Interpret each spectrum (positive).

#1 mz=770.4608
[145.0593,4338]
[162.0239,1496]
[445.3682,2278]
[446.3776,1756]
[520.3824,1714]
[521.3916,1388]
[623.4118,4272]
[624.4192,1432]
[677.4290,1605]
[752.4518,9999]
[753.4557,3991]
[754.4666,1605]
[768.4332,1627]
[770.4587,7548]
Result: Losses from the precursor: H2O to 752.4518. Small ions: 145.0593 C5H9N2O3+. tR 8.2 min.

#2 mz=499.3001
[173.0200,710] C3H10O6P+
[327.2870,9999] C20H39O3+
[328.2966,1838]
[407.2620,543]
[463.2805,931] C23H44O7P+ (loss of 2 H2O)
[481.2865,669]
[497.3281,925]
[497.3826,740]
Result: Probably LPG 17:0, C23H47O9P, as [M+H]+. (p = 0.75). tR 8.2 min.

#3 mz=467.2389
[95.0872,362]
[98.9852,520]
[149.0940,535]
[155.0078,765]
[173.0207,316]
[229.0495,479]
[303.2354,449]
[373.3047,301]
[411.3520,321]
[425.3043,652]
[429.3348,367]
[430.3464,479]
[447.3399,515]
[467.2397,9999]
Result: No annotation. tR 8.5 min.

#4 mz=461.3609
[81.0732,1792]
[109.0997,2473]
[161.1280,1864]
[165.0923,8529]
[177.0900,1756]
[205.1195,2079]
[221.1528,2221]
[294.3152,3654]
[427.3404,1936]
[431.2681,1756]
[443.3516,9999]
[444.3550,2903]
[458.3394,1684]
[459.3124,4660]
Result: Ion C29H49O4+, likely [M+H]+ of C29H48O4; structure open. tR 8.6 min.

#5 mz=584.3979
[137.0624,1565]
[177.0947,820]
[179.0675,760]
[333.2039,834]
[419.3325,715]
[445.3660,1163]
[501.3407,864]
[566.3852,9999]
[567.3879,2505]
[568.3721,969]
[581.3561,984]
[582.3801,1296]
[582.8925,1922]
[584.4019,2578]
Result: Losses from the precursor: H2O to 566.3852. tR 8.6 min.

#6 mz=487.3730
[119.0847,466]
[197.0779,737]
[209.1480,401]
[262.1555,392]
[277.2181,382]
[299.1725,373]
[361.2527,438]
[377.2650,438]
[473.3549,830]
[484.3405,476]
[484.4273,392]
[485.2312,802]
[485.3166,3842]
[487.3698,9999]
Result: Small ions: 119.0847 C9H11+. tR 9.0 min.

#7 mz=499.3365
[75.0444,1681] C3H7O2+
[98.9846,6323] H4O4P+
[155.0100,9999] C3H8O5P+
[173.0195,6830] C3H10O6P+
[229.0458,2346] C6H14O7P+
[279.1537,893]
[327.3256,2049] C21H43O2+
[374.2592,858]
[423.2821,1016] C21H44O6P+ (loss of C3H8O2)
[480.2789,858]
[496.3375,1051]
[497.2041,998]
[497.3251,9228]
[499.3353,8144] C24H52O8P+ (precursor)
Result: Tentatively the lipid LPG O-18:0 (C24H51O8P, [M+H]+). (p = 0.58). tR 9.2 min.

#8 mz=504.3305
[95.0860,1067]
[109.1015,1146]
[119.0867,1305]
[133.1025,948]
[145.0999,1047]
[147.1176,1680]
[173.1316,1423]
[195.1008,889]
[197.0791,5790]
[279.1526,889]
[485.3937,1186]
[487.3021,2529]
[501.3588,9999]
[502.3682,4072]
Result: Ion formula probably C29H46NO6+. tR 9.6 min.

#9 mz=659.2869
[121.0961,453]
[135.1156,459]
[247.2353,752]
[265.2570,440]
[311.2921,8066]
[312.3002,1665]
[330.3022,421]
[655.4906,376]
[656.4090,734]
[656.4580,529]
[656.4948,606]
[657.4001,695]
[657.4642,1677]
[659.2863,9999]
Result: Small ions: 135.1156 C10H15+, 121.0961 C4H13N2O2+. tR 10.3 min.

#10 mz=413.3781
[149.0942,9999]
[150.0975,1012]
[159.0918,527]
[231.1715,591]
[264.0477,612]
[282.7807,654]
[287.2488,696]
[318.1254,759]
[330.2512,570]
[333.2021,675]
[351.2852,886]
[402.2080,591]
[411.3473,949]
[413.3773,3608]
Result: Formula candidates: C29H49O+ (score 0.19, explains 25%). tR 10.4 min.

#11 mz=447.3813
[123.1160,460] C9H15+
[164.0814,433]
[165.0900,9999] C10H13O2+
[166.0946,1307]
[191.1036,552]
[427.3524,1252]
[428.3661,1501]
[445.3296,921]
[445.3652,1583]
[447.3801,1197] C29H51O3+ (precursor)
Result: Ion formula probably C29H51O3+. Another ion of the same compound would help confirm this. (p = 0.84). tR 11.2 min.

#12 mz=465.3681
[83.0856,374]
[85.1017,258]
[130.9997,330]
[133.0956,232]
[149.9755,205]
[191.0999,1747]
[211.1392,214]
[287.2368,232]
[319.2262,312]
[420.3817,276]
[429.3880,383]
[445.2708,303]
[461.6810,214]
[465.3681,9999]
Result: Ion formula probably C30H50NaO2+. tR 11.6 min.

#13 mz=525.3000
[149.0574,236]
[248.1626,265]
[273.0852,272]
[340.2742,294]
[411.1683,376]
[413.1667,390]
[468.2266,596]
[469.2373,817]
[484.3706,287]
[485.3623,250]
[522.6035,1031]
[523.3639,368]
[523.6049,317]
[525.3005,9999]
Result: Losses from the precursor: C4H8 to 469.2373. tR 11.8 min.

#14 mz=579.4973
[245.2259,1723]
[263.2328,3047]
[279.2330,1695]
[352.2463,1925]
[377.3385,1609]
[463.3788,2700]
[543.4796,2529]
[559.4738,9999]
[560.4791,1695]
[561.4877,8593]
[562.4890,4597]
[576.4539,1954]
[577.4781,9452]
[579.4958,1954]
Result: Ion formula probably C36H67O5+. tR 11.8 min.

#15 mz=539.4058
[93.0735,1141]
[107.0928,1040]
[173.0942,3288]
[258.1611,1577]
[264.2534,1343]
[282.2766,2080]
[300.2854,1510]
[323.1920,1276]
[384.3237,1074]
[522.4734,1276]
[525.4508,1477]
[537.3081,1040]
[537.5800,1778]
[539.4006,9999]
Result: No annotation. tR 12.6 min.

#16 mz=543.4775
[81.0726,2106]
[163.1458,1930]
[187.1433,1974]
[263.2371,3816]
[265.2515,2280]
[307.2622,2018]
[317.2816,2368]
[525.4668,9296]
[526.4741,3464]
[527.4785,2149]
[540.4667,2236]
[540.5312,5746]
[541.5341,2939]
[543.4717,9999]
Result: Ion formula probably C36H63O3+. This scan alone may not settle the call. tR 13.2 min.

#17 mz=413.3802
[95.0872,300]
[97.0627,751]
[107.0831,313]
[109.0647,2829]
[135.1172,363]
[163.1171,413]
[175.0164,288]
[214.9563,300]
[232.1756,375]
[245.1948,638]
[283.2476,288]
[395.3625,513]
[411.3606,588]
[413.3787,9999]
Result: Small ions: 135.1172 C10H15+, 109.0647 C7H9O+. tR 13.6 min.

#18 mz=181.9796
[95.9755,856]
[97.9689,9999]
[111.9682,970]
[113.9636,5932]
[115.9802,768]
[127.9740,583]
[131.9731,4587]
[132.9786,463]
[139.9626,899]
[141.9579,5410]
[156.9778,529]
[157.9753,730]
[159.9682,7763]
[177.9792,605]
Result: Likely inorganic or metal-containing ion. (p = 0.80). tR 15.0 min.

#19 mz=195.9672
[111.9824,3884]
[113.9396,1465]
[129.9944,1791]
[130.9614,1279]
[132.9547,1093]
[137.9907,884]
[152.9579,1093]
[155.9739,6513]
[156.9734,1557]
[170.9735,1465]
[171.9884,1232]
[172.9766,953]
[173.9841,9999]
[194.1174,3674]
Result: Likely inorganic or metal-containing ion. This scan alone may not settle the call. (p = 0.78). tR 15.0 min.

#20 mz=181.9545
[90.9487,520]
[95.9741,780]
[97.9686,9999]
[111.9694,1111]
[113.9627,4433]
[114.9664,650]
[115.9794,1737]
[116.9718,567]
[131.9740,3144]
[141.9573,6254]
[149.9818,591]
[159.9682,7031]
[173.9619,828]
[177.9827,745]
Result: Likely inorganic or metal-containing ion. (p = 0.80). tR 15.0 min.

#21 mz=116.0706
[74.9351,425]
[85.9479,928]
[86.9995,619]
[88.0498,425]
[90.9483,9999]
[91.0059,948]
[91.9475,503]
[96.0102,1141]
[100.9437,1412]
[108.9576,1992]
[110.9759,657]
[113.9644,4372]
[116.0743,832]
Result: Ion formula probably C5H10NO2+. This scan alone may not settle the call. Much of the strong signal is not assigned to this ion. tR 15.0 min.

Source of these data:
Source: Mus musculus
Instrument: maXis
Study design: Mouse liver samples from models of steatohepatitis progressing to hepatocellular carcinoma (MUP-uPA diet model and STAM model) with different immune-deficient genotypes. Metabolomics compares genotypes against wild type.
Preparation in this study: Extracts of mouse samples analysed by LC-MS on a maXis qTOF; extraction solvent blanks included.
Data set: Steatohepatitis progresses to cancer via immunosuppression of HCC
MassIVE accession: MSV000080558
